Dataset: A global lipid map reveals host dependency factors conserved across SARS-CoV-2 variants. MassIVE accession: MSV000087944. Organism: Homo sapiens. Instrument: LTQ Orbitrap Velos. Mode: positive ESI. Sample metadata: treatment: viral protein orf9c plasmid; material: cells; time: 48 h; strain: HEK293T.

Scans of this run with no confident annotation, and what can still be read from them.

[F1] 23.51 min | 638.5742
339.3267 / 100 = C22H43O2+
603.5720 / 65
621.5696 / 50
367.3398 / 2
311.3362 / 2
What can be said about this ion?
Ion formula probably C39H76NO5+.

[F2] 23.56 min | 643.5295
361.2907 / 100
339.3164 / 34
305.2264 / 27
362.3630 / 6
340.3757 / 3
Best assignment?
Ion formula probably C39H72NaO5+. A better scan would help confirm this.

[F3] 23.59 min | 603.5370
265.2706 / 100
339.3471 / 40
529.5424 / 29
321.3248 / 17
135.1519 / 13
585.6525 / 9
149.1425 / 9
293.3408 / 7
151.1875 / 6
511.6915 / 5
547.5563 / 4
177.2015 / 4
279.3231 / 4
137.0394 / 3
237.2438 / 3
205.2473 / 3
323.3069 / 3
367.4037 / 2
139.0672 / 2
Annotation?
Ion formula probably C39H71O4+. Much of the strong signal is not assigned to this ion.

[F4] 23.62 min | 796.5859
164.0090 / 100 = C2H8NNaO4P+
655.5662 / 84 = C41H76NaO4+ (C2H8NO4P lost)
633.5842 / 82
120.9666 / 51
753.5432 / 21 = C41H79NaO8P+ (C2H5N lost)
796.5804 / 19 = C43H84NNaO8P+ precursor
184.0741 / 16
265.2731 / 6
441.2390 / 6 = C21H39NaO6P+
145.9984 / 5 = C2H6NNaO3P+
264.2696 / 4 = C18H34N+
673.5767 / 4 = C41H78NaO5+ (C2H6NO3P lost)
737.5477 / 4
471.2860 / 3
489.2977 / 3
266.2759 / 3
146.9823 / 3
95.0858 / 2
Identity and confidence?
Ion formula probably C43H84NNaO8P+. Class: Glycerophospholipids.

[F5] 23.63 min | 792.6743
264.2697 / 100 = C18H34N+
252.2698 / 13 = C17H34N+
282.2803 / 13 = C18H36NO+
265.2731 / 12
614.6263 / 4
630.6211 / 3
612.6106 / 2
Identity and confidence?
Likely the lipid HexCer 42:2;O2 (C48H91NO8, [M+H-H2O]+).

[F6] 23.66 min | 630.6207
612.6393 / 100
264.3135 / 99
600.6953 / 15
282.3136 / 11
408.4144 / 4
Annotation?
Ion formula C42H80NO2+; adduct and structure open. A better scan would help confirm this. Much of the strong signal is not assigned to this ion.

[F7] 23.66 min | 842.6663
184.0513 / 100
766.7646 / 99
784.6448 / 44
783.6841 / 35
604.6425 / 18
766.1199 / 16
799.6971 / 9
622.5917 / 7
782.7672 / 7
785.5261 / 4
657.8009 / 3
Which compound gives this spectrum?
Ion formula probably C48H93NO8P+. Much of the strong signal is not assigned to this ion.

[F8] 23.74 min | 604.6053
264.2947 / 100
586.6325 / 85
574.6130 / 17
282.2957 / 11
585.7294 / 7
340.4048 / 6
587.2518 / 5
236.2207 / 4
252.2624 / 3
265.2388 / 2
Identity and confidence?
Ion formula probably C40H78NO2+. A better scan would help confirm this. Much of the strong signal is not assigned to this ion.
